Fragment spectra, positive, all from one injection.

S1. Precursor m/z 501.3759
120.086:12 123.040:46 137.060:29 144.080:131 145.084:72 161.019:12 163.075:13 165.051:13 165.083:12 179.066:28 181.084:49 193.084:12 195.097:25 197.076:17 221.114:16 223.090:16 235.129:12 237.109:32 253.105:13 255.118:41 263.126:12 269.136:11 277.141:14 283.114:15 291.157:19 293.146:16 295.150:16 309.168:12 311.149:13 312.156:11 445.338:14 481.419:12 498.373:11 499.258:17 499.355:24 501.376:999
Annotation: Fragments with one fitting formula: 144.080 C10H10N+, 137.060 C8H9O2+. Formula: undetermined. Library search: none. RT = 678 s

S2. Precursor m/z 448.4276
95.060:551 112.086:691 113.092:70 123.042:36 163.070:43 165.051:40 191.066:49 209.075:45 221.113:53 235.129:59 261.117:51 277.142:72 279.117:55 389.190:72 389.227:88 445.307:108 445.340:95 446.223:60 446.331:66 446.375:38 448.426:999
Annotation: Fragments with one fitting formula: 112.086 C5H10N3+, 95.060 C5H7N2+. Formula: undetermined. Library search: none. RT = 691 s

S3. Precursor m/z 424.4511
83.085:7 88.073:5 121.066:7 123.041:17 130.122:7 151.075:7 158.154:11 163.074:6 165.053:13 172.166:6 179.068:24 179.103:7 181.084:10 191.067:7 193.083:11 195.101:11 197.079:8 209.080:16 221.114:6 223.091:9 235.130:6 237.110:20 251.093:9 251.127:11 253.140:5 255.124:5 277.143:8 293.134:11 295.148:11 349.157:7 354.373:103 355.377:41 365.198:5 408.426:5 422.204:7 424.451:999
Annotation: [M+H]+ of C28H57NO; probably N-pentyltricosanamide, CCCCCCCCCCCCCCCCCCCCCCC(=O)NCCCCC or a near isomer. RT = 702 s

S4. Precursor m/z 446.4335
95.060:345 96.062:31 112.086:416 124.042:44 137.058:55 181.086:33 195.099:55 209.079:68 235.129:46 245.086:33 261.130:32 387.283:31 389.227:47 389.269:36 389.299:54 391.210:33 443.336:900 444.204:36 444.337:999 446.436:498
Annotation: Ion formula C28H57NNaO+; adduct and structure open. Another ion of the same compound would help confirm this. Some main peaks are unassigned, so the spectrum may be mixed. RT = 707 s

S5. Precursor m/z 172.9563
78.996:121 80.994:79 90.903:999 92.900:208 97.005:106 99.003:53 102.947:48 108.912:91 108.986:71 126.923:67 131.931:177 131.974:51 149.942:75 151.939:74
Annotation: Reads as inorganic or metal-containing ion. RT = 755 s

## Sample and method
Acquired on: maXis
This injection: material: synthetic N-acyl amide mixture from C23:0 fatty acid; method: LC-MS/MS positive mode, maXis Q-ToF; run type: standard
Study: Synthetic mixtures of acyl amides
Tags: acyl amides, lipid
Repository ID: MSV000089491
